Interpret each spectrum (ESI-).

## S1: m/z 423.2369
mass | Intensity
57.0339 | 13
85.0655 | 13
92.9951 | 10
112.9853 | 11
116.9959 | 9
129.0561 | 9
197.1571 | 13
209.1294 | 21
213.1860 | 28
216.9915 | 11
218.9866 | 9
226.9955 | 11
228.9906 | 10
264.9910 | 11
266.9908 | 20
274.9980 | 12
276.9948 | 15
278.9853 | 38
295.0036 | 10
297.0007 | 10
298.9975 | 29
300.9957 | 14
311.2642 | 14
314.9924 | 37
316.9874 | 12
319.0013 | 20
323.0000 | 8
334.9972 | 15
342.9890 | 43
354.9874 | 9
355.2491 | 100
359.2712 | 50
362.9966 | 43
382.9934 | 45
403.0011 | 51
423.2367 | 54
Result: Best ion formula, uncertain: C21H36NaO7-. This ion alone may not settle the call. Some main peaks are unassigned, so the spectrum may be mixed. The spectrum may be mixed. tR 6.6 min. CE 40.

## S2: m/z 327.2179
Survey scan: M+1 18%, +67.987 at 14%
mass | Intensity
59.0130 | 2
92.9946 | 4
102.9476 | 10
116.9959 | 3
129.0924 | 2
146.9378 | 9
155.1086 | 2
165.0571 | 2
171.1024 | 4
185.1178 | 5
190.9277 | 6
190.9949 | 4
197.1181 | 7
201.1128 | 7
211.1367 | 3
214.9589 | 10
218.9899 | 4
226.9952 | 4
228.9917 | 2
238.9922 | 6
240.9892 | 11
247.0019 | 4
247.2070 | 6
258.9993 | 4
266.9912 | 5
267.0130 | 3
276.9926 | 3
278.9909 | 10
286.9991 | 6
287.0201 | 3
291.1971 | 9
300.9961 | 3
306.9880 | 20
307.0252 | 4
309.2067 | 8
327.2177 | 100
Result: Unknown. tR 6.6 min. CE 40.

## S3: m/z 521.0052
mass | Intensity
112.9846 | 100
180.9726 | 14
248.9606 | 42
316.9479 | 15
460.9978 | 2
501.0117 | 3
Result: Likely inorganic or metal-containing ion. (p = 0.80) The spectrum may be mixed. tR 6.6 min. CE 40.

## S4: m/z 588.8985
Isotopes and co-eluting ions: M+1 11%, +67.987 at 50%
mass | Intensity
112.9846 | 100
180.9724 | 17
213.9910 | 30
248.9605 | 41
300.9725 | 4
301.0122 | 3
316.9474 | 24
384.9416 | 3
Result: Likely inorganic or metal-containing ion. (p = 0.80). tR 6.6 min. CE 40.

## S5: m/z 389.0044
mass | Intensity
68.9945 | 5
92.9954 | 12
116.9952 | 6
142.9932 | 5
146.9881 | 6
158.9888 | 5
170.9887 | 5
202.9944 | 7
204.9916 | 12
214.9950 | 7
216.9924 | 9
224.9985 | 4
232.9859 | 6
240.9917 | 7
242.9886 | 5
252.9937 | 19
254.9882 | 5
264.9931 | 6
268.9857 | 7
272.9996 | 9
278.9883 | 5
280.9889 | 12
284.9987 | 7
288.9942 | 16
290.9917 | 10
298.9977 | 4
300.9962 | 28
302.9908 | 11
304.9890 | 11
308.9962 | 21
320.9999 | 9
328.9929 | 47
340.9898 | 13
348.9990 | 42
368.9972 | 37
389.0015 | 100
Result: Best ion formula, uncertain: C13H8F7N2S2-. This ion alone may not settle the call. The spectrum may be mixed. tR 6.6 min. CE 40.

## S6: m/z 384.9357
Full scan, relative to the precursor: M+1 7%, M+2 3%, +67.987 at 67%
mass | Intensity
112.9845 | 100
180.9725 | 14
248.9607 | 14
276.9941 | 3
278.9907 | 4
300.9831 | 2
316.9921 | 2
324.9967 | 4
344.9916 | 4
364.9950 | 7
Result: Reads as salt cluster ion (C6O6F9Na2-). (p = 0.96). tR 6.6 min. CE 40.

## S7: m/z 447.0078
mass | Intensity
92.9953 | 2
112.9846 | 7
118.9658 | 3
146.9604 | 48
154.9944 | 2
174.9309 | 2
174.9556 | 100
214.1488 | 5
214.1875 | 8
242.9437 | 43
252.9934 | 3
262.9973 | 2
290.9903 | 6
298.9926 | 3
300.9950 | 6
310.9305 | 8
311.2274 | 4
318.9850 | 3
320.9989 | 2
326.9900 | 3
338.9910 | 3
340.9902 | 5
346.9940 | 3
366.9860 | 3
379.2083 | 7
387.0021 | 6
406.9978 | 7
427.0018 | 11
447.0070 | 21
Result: Likely inorganic or metal-containing ion. (p = 0.80) The spectrum may be mixed. tR 6.6 min. CE 40.

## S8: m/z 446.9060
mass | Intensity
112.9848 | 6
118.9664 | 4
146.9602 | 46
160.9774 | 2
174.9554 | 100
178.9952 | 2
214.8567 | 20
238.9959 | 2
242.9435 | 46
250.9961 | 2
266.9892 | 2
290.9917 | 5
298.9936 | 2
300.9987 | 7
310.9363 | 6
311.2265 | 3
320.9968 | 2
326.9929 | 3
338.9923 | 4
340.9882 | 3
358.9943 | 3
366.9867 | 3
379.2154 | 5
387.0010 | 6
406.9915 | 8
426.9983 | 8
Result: Likely inorganic or metal-containing ion. (p = 0.80) The spectrum may be mixed. tR 6.6 min. CE 40.

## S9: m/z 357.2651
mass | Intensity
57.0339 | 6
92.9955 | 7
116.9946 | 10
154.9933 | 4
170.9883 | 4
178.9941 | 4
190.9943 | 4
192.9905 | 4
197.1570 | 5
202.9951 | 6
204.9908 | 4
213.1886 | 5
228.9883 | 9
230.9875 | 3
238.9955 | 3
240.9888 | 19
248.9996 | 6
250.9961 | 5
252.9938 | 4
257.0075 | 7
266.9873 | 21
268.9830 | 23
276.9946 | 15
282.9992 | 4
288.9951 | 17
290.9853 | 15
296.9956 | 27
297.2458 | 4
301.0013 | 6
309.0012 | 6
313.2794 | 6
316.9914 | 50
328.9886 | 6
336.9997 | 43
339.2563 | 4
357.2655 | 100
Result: No annotation. The spectrum may be mixed. tR 6.6 min. CE 40.

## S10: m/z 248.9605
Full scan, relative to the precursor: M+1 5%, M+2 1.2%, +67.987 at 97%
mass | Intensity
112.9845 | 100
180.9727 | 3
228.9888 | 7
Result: Reads as salt cluster ion (C4O4F6Na-). (p = 0.97). tR 6.6 min. CE 40.

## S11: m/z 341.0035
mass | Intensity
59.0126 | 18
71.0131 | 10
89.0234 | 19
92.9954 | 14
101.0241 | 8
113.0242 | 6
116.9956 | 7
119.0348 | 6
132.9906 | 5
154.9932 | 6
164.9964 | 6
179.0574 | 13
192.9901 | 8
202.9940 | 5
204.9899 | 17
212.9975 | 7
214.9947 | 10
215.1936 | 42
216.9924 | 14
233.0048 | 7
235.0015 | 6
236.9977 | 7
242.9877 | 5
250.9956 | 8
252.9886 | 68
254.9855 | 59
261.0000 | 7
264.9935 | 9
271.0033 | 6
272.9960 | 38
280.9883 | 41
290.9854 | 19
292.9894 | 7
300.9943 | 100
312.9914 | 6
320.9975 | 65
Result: No annotation. The spectrum may be mixed. tR 6.6 min. CE 40.

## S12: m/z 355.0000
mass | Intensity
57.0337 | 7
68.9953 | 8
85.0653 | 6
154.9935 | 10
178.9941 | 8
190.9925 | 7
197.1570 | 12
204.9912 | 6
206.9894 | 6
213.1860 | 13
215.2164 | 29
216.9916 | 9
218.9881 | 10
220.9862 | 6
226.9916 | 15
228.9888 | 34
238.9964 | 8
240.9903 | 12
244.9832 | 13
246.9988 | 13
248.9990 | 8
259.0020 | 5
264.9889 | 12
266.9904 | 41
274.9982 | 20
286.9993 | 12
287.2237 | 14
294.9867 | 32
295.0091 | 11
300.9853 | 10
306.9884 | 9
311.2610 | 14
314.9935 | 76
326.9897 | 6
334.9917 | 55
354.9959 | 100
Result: Precursor loses HF to 334.9917. The spectrum may be mixed. tR 6.6 min. CE 40.

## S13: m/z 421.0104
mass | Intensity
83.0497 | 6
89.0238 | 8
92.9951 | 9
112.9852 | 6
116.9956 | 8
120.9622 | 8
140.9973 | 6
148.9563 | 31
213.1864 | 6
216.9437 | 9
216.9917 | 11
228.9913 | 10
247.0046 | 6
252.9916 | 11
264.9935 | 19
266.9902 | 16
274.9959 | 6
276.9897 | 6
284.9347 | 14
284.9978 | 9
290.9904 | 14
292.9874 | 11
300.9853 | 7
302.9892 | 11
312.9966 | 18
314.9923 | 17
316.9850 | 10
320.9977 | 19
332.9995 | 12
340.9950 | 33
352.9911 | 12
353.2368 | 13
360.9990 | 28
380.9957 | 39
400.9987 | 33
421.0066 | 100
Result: Unassigned. The spectrum may be mixed. tR 6.6 min. CE 40.

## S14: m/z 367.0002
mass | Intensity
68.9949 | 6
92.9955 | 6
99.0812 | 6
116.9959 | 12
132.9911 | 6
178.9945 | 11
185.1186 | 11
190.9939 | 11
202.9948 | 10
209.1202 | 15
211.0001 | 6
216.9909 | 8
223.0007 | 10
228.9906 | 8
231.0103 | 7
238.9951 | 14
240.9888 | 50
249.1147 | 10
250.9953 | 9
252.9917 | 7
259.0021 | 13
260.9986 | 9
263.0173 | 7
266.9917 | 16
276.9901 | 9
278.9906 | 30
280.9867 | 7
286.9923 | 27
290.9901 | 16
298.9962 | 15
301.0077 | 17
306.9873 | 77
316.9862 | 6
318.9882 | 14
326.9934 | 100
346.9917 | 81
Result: Precursor loses HF to 346.9917. The spectrum may be mixed. tR 6.6 min. CE 40.

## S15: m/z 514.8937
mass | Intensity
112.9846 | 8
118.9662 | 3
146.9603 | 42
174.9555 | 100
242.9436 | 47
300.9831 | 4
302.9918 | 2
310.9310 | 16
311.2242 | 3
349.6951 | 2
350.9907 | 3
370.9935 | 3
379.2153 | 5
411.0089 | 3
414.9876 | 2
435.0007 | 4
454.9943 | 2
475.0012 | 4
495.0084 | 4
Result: Likely inorganic or metal-containing ion. This scan alone may not settle the call. (p = 0.78) The spectrum may be mixed. tR 6.7 min. CE 40.

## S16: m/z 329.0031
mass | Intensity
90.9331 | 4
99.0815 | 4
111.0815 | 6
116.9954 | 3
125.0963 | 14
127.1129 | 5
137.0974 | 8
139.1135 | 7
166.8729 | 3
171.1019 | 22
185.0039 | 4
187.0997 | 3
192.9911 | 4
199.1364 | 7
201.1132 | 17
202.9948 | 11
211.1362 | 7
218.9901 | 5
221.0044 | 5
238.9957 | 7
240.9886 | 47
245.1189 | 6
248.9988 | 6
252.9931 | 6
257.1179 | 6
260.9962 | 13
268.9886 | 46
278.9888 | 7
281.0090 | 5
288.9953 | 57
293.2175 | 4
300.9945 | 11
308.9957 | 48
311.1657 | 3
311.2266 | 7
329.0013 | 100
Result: Precursor loses HF to 308.9957. The spectrum may be mixed. tR 6.7 min. CE 40.

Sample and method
Source: Triticum aestivum
Instrument: Thermo Q Exactive HF-X Orbitrap
Run details: extract: 80% methanol; method: negative polarity, C18; material: grain; strain: Zhengmai 7698; chromatography: Reversed phase; Thermo Hypersil GOLD C18 (100 x 2.1mm, 1.9um); sample source: wheat grains
Dataset: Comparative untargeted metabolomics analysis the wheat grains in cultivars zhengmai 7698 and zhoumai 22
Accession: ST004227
